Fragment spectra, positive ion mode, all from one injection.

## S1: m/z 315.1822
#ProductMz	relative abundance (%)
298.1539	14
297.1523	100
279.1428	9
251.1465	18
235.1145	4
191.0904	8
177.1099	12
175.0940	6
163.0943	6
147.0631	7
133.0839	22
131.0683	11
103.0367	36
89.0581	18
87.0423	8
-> Probably not a sample metabolite as such: magnesium adduct ion, MgC15H31O3S+. RT 2.4 min.

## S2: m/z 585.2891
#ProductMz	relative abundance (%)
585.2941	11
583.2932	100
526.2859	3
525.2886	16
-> Tentative composition C24H50KO13+. This ion alone may not settle the call. Some main peaks are unassigned, so the spectrum may be mixed. RT 3.1 min.

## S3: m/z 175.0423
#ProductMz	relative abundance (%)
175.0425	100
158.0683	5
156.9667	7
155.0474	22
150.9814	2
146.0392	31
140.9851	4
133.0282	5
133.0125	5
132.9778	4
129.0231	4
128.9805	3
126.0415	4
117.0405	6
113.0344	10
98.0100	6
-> Tentative composition C7H11O3S+. This ion alone may not settle the call. RT 2.5 min.

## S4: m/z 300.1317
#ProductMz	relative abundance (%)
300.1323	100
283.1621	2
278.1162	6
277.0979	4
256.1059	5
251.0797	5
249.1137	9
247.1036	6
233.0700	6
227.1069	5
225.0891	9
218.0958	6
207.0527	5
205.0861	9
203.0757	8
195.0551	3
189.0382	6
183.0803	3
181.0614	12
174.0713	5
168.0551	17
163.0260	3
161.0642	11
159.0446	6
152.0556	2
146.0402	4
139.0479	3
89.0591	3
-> Low-mass fragments fit 89.0591 C4H9O2+. RT 3.1 min.

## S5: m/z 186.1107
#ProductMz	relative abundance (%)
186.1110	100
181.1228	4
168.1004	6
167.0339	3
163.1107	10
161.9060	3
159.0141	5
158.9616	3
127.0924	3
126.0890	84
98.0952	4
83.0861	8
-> Mass differences fit C2H4O2 to 126.0890. Low-mass fragments fit 98.0952 C6H12N+. RT 2.9 min.

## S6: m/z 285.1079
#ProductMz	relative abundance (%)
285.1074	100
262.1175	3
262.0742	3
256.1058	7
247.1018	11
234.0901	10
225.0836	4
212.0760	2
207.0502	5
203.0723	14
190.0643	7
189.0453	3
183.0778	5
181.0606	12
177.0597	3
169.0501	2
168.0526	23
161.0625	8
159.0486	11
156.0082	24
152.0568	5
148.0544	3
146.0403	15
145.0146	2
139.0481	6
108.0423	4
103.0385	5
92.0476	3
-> Tentative composition C15H18NaO4+. This scan alone may not settle the call. RT 3.0 min.

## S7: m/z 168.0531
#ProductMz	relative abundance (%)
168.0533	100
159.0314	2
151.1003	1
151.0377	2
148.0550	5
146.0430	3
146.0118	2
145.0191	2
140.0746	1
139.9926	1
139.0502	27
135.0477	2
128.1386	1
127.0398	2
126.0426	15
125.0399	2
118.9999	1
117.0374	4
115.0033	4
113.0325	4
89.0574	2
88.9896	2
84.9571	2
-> Mass differences fit C2H2O to 126.0426. RT 2.4 min.

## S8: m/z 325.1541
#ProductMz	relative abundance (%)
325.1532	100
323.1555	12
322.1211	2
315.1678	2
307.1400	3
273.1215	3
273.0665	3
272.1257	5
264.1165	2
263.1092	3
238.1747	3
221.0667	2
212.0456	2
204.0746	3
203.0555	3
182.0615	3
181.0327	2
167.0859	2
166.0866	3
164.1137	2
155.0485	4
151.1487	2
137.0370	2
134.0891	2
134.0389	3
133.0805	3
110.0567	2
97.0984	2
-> Tentative composition C19H21N2O3+. RT 3.1 min.

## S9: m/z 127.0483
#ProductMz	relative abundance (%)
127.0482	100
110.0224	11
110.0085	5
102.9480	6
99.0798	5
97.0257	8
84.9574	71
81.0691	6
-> Mass differences fit NH3 to 110.0224. RT 0.6 min.

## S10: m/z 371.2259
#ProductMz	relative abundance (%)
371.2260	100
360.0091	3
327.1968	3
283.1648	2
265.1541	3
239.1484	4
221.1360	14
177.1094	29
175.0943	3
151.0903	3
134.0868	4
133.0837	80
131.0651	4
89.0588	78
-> Composition C16H35O9+; not identified further. This scan alone may not settle the call. RT 2.7 min.

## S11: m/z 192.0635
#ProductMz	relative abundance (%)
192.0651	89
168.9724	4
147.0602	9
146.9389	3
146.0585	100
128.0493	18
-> Mass differences fit CH2O2 to 146.0585. Low-mass fragments fit 128.0493 C9H6N+. RT 2.6 min.

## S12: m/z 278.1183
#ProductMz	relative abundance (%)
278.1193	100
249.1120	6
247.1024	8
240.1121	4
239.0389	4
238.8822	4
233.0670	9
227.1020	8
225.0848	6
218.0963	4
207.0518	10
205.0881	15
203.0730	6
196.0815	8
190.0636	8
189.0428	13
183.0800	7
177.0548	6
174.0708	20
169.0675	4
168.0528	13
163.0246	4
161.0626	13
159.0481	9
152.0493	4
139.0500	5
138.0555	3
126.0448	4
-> Mass differences fit C2H4O2 to 218.0963. RT 3.0 min.

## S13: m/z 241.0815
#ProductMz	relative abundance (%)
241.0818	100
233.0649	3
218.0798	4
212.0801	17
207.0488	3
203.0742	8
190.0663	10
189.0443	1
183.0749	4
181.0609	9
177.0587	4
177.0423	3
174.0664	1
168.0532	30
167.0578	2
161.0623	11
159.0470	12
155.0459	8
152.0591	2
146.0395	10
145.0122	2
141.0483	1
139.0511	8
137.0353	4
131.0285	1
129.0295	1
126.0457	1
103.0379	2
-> Mass differences fit C2H4O2 to 181.0609. Low-mass fragments fit 103.0379 C4H7O3+. RT 2.8 min.

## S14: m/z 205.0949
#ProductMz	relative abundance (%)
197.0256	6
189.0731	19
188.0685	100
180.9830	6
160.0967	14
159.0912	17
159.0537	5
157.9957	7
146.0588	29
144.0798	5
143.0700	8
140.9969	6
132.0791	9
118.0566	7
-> Mass differences fit NH3 to 188.0685. Low-mass fragments fit 159.0912 C10H11N2+. Formula candidates: C9H12F3N2+ (20% of fragment height). RT 2.2 min.

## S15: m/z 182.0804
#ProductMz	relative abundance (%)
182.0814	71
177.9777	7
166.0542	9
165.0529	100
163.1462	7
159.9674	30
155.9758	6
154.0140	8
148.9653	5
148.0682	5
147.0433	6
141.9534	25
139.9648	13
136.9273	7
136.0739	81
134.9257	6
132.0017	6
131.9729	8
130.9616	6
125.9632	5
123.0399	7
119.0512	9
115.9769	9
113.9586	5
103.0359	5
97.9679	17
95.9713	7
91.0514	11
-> Tentative composition C9H12NO3+. This scan alone may not settle the call. RT 0.6 min.

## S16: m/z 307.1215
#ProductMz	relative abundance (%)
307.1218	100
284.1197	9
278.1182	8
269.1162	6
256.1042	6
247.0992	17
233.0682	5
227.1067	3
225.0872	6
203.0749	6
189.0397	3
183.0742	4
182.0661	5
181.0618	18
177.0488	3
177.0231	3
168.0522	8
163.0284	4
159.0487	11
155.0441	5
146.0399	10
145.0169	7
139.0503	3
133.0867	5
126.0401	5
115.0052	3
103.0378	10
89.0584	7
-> Mass differences fit C2H4O2 to 247.0992. Low-mass fragments fit 133.0867 C6H13O3+, 103.0378 C4H7O3+. RT 3.1 min.

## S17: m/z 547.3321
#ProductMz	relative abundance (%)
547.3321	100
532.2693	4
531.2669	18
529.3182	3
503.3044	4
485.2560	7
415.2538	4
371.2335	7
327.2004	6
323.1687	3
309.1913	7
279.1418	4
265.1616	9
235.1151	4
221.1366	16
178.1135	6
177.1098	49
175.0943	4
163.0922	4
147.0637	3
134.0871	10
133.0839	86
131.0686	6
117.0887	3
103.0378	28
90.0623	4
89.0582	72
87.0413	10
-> Tentative composition C24H51O13+. This scan alone may not settle the call. Some main peaks are unassigned, so the spectrum may be mixed. RT 3.1 min.

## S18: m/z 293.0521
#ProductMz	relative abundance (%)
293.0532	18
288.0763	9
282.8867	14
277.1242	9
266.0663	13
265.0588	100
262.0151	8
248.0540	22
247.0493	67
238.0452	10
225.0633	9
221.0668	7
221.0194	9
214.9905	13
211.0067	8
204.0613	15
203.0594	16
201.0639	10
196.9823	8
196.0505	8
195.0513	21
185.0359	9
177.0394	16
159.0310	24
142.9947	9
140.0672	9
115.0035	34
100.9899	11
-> Probably not a sample metabolite as such: calcium adduct ion, CaC9H17O8+. This scan alone may not settle the call. RT 2.0 min.

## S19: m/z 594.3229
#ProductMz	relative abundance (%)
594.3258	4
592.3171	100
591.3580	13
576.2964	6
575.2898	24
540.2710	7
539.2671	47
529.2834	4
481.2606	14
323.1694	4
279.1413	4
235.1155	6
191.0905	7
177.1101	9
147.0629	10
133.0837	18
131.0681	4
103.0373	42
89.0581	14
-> Tentative composition C30H45N5NaO6+. The call may need more than this one scan. RT 3.1 min.

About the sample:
Source: Homo sapiens
Acquired on: maXis
Study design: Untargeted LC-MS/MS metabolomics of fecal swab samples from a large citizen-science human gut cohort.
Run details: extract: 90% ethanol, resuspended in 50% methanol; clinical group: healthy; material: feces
Dataset: AmericanGut3K dataset
Keywords: Fecal
MassIVE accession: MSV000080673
